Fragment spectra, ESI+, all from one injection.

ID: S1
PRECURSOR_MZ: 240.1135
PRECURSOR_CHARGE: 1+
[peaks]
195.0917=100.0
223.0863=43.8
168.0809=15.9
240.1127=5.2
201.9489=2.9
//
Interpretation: Ion C14H14N3O+, likely [M+H]+ of C14H13N3O; structure open. Estimated probability 0.88. RT 2.7 min.
Peak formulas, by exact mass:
m/z 168.0809 C12H10N+ loss of C2H4N2O
m/z 195.0917 C13H11N2+ loss of CH3NO
m/z 223.0863 C14H11N2O+ loss of NH3
m/z 240.1127 precursor

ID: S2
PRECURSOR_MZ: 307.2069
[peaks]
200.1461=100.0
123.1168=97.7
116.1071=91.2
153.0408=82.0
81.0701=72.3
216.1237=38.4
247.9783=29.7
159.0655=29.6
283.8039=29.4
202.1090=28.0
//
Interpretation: By mass alone: 116.1071 C6H14NO+, 81.0701 C6H9+. RT 2.9 min.

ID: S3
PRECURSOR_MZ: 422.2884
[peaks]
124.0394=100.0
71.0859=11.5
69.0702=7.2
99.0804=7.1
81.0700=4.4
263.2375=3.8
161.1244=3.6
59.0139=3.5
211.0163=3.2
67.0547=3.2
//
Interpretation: By mass alone: 124.0394 C6H6NO2+, 99.0804 C6H11O+, 71.0859 C5H11+, 69.0702 C5H9+. RT 4.0 min.

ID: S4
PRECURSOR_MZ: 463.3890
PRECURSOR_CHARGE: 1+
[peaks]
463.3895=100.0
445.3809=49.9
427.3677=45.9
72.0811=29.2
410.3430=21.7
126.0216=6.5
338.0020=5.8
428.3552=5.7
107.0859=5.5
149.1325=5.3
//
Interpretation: Ion C28H51N2O3+, likely [M+H]+ of C28H50N2O3; structure open. Class: Steroids and steroid derivatives. Estimated probability 0.96. RT 4.6 min.
Peak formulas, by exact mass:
m/z 72.0811 C4H10N+
m/z 107.0859 C8H11+
m/z 410.3430 C28H44NO+ loss of 2 H2O + NH3
m/z 427.3677 C28H47N2O+ loss of 2 H2O
m/z 463.3895 precursor

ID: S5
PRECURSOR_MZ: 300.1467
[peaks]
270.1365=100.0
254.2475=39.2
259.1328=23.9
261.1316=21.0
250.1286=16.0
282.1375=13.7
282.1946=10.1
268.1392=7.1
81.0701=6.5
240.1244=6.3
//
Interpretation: Mass differences fit CH2O to 270.1365. By mass alone: 81.0701 C6H9+. RT 5.0 min.

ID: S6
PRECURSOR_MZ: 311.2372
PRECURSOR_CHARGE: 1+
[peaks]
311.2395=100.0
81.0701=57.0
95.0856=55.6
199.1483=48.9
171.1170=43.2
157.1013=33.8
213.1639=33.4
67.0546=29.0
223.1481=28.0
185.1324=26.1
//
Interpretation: Tentative formulas, best first: C22H31O+ (score 0.89, explains 95%). Assuming C22H31O+: fragments: 223.1481 C17H19+, 213.1639 C16H21+, 199.1483 C15H19+, 185.1324 C14H17+, 171.1170 C13H15+, 157.1013 C12H13+, 95.0856 C7H11+, 81.0701 C6H9+, 67.0546 C5H7+. RT 5.2 min.

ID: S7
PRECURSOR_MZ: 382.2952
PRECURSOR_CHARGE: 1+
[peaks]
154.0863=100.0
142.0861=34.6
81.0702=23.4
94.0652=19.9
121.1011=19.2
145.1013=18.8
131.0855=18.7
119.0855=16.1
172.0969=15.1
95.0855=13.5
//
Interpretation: Composition C22H40NO4+; not identified further. A better scan would help confirm this. Estimated probability 0.97. RT 6.0 min.
Peak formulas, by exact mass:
m/z 81.0702 C6H9+
m/z 94.0652 C6H8N+
m/z 95.0855 C7H11+
m/z 119.0855 C9H11+
m/z 142.0861 C7H12NO2+
m/z 154.0863 C8H12NO2+
m/z 172.0969 C8H14NO3+

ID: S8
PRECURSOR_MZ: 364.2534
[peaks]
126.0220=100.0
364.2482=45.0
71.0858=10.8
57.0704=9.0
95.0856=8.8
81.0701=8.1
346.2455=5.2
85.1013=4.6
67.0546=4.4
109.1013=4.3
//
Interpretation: Tentatively Tau-C16:0, CCCCCCCCCCCCCCCC(=O)NCCS(=O)(=O)O or a related isomer (C18H37NO4S, [M+H]+). Class: Fatty Acyls. Estimated probability 0.63. RT 6.4 min.
Peak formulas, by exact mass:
m/z 57.0704 C4H9+
m/z 67.0546 C5H7+
m/z 71.0858 C5H11+
m/z 81.0701 C6H9+
m/z 85.1013 C6H13+
m/z 95.0856 C7H11+
m/z 109.1013 C8H13+
m/z 126.0220 C2H8NO3S+
m/z 364.2482 precursor
Chance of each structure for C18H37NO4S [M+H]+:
Tau-C16:0, CCCCCCCCCCCCCCCC(=O)NCCS(=O)(=O)O, p=0.63
not listed, p=0.37

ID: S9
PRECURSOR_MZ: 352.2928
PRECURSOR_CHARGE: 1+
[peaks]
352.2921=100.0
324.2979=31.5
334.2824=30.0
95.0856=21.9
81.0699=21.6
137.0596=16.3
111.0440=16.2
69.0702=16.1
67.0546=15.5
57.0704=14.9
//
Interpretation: Best ion formula, uncertain: C22H39O3+. The selected precursor is its M+1 isotope peak. Estimated probability 0.81. RT 6.7 min.

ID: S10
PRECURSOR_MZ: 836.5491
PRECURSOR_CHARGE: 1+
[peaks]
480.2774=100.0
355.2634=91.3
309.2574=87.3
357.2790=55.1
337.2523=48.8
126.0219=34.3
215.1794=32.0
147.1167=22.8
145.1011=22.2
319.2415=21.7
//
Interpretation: No annotation. RT 6.9 min.

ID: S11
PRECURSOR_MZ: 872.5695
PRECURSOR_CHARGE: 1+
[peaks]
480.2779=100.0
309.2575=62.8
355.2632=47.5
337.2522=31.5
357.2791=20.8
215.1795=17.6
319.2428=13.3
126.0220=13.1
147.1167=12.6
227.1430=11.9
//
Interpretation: Unknown. RT 6.9 min.

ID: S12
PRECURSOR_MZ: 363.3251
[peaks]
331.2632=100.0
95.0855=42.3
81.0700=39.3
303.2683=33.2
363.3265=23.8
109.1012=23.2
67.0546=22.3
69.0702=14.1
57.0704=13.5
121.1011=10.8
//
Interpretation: Composition C24H43O2+; not identified further. Class: Fatty Acyls. Estimated probability 1.00. RT 7.0 min.
Peak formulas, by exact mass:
m/z 57.0704 C4H9+
m/z 67.0546 C5H7+
m/z 69.0702 C5H9+
m/z 81.0700 C6H9+
m/z 95.0855 C7H11+
m/z 109.1012 C8H13+
m/z 303.2683 C21H35O+ loss of C3H8O
m/z 363.3265 precursor

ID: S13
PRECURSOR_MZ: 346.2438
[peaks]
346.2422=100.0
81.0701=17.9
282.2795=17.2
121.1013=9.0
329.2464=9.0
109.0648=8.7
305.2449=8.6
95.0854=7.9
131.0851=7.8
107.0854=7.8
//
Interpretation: By mass alone: 109.0648 C7H9O+, 107.0854 C8H11+, 95.0854 C7H11+, 81.0701 C6H9+. RT 7.1 min.

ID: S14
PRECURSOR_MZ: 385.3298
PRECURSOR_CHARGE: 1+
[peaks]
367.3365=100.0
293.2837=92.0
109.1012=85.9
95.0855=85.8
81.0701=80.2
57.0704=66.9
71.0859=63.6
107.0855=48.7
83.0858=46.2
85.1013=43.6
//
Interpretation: By mass alone: 109.1012 C8H13+, 107.0855 C8H11+, 95.0855 C7H11+, 85.1013 C6H13+, 83.0858 C6H11+, 81.0701 C6H9+, 71.0859 C5H11+. RT 7.2 min.

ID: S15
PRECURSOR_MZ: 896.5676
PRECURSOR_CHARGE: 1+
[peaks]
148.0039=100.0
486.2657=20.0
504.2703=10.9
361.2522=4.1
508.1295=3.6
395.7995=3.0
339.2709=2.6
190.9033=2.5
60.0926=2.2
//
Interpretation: Ion C50H83NNaO9S+, likely [M+Na]+ of C50H83NO9S; structure open. Another ion of the same compound would help confirm this. Estimated probability 0.72. RT 7.3 min.
Peak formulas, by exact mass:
m/z 361.2522 C26H33O+
m/z 486.2657 C26H41NNaO4S+
m/z 504.2703 C26H41NaO8+•

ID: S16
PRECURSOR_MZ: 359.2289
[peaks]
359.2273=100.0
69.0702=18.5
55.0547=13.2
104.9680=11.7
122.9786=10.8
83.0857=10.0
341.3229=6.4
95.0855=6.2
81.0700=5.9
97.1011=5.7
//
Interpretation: Best ion formula, uncertain: C16H31N4O5+. The call may need more than this one scan. Estimated probability 0.64. RT 7.4 min.
Peak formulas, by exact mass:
m/z 55.0547 C4H7+
m/z 69.0702 C5H9+
m/z 81.0700 C6H9+
m/z 83.0857 C6H11+
m/z 95.0855 C7H11+
m/z 97.1011 C7H13+
m/z 359.2273 precursor

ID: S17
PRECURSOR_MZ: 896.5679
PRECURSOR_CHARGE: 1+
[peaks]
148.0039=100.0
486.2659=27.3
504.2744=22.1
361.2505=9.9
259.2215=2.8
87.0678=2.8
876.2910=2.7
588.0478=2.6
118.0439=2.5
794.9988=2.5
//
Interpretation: Ion C50H83NNaO9S+, likely [M+Na]+ of C50H83NO9S; structure open. Class: Steroids and steroid derivatives. Another ion of the same compound would help confirm this. Estimated probability 0.79. RT 7.6 min.
Peak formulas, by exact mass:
m/z 361.2505 C24H34NaO+
m/z 486.2659 C26H41NNaO4S+
m/z 504.2744 C26H43NNaO5S+

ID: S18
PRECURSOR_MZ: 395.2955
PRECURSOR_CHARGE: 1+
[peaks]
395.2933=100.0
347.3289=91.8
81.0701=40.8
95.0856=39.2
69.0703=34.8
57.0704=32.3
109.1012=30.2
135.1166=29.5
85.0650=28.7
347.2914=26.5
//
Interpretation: Composition C27H39O2+; not identified further. A better scan would help confirm this. Estimated probability 0.94. RT 8.0 min.
Peak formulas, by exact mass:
m/z 57.0704 C4H9+
m/z 69.0703 C5H9+
m/z 81.0701 C6H9+
m/z 85.0650 C5H9O+
m/z 95.0856 C7H11+
m/z 109.1012 C8H13+
m/z 395.2933 precursor

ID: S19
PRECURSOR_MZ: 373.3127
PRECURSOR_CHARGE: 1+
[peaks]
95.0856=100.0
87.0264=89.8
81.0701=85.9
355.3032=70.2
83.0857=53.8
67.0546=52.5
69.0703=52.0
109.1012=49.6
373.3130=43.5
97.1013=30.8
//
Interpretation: Mass differences fit H2O to 355.3032. By mass alone: 109.1012 C8H13+, 97.1013 C7H13+, 95.0856 C7H11+, 83.0857 C6H11+, 81.0701 C6H9+, 69.0703 C5H9+, 67.0546 C5H7+. RT 8.0 min.

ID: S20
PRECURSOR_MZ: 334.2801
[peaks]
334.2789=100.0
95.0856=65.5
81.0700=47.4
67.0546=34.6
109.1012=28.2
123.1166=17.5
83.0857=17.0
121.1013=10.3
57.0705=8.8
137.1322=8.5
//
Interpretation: By mass alone: 109.1012 C8H13+, 95.0856 C7H11+, 83.0857 C6H11+, 81.0700 C6H9+, 67.0546 C5H7+. RT 8.1 min.

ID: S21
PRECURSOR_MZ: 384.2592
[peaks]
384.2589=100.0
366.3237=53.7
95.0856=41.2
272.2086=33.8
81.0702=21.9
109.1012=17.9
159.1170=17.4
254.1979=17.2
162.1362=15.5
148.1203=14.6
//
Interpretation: By mass alone: 109.1012 C8H13+, 95.0856 C7H11+, 81.0702 C6H9+. RT 8.1 min.

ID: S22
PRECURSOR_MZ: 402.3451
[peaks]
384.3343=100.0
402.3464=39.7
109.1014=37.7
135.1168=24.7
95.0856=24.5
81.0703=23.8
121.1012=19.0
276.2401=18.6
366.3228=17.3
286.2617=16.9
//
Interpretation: Best ion formula, uncertain: C27H45O2+. The selected precursor is its M+1 isotope peak. Estimated probability 0.86. RT 8.3 min.

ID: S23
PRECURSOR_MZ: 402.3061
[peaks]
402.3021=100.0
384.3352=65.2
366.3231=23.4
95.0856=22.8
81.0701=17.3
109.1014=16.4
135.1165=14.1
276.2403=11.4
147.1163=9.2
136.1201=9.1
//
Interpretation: By mass alone: 109.1014 C8H13+, 95.0856 C7H11+, 81.0701 C6H9+. RT 8.4 min.

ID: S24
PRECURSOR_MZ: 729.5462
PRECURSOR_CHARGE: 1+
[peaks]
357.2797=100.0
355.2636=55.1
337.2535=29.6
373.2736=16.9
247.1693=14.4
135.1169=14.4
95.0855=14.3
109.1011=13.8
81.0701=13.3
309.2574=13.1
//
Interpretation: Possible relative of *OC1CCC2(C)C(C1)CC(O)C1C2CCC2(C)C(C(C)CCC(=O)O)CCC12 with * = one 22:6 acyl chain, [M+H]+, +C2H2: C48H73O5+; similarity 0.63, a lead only. Tentative formulas, best first: C48H73O5+ (score 0.46, explains 92%). By mass alone: 109.1011 C8H13+, 95.0855 C7H11+, 81.0701 C6H9+. RT 8.4 min.

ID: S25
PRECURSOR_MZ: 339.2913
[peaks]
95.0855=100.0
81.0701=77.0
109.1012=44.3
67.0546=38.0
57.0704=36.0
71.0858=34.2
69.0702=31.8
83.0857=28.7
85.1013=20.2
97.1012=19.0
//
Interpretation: By mass alone: 109.1012 C8H13+, 97.1012 C7H13+, 95.0855 C7H11+, 85.1013 C6H13+, 83.0857 C6H11+, 81.0701 C6H9+, 71.0858 C5H11+, 69.0702 C5H9+, 67.0546 C5H7+, 57.0704 C4H9+. RT 8.5 min.

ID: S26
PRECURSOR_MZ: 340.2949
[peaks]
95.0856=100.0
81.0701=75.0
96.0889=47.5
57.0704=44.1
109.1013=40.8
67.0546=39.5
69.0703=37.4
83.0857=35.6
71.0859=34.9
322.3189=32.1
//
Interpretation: By mass alone: 109.1013 C8H13+, 95.0856 C7H11+, 83.0857 C6H11+, 81.0701 C6H9+, 71.0859 C5H11+, 69.0703 C5H9+, 67.0546 C5H7+. RT 8.5 min.

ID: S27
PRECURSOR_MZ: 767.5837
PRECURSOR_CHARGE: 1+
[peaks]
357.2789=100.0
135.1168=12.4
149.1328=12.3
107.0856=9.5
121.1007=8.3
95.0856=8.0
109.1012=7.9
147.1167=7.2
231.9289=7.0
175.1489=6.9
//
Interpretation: Likely CC(CCC(=O)OC(=O)CCC(C)C1CCC2C3C(O)CC4CC(O)CCC4(C)C3CCC12C)C1CCC2C3C(O)CC4CC(O)CCC4(C)C3CCC12C or a close isomer (C48H78O7, [M+H]+). Estimated probability 0.73. RT 8.7 min.
Peak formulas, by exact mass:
m/z 95.0856 C7H11+
m/z 107.0856 C8H11+
m/z 109.1012 C8H13+
m/z 175.1489 C13H19+
m/z 357.2789 C24H37O2+

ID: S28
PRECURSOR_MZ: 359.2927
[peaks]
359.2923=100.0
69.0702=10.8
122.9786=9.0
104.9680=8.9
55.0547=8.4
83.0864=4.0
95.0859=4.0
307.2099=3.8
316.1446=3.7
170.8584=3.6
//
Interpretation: Composition C22H40NaO2+; not identified further. Another ion of the same compound would help confirm this. RT 8.8 min.

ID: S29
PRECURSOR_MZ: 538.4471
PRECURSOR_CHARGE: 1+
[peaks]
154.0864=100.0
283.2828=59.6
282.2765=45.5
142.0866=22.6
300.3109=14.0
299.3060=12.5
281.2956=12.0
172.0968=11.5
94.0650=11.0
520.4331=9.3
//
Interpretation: By mass alone: 172.0968 C8H14NO3+, 154.0864 C8H12NO2+, 142.0866 C7H12NO2+, 94.0650 C6H8N+. RT 8.8 min.

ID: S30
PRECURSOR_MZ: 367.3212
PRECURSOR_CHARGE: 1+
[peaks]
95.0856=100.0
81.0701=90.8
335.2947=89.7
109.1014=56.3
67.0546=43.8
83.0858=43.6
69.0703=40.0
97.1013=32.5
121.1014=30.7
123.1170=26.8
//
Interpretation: A weak lead: FA 22:2;O methyl ester, C23H42O3, [M+H]+. Estimated probability 0.55. RT 9.0 min.
Peak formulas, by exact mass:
m/z 67.0546 C5H7+
m/z 69.0703 C5H9+
m/z 81.0701 C6H9+
m/z 83.0858 C6H11+
m/z 95.0856 C7H11+
m/z 97.1013 C7H13+
m/z 109.1014 C8H13+
m/z 335.2947 C22H39O2+ loss of CH4O

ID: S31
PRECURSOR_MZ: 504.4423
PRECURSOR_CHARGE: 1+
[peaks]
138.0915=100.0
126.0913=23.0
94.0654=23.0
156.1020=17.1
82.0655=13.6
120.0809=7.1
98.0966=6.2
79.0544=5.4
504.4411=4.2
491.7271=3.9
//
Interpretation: Best ion formula, uncertain: C32H58NO3+. Estimated probability 0.67. RT 9.1 min.
Peak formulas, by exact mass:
m/z 79.0544 C6H7+
m/z 82.0655 C5H8N+
m/z 94.0654 C6H8N+
m/z 98.0966 C6H12N+
m/z 120.0809 C8H10N+
m/z 126.0913 C7H12NO+
m/z 138.0915 C8H12NO+
m/z 156.1020 C8H14NO2+
m/z 504.4411 precursor

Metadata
Source given for the study: environmental samples
Mass spectrometer: Q Exactive
Method: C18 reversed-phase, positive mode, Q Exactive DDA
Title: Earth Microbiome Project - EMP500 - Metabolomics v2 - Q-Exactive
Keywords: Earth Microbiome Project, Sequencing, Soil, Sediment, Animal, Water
